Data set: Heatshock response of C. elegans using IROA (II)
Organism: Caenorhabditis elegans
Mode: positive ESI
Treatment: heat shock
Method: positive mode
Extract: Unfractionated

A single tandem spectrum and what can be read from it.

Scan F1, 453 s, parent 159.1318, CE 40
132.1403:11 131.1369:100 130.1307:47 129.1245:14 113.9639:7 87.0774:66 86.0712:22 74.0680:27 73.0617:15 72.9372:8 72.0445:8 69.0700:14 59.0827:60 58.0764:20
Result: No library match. Formula: undetermined. Losses from the precursor: CO to 131.1369.
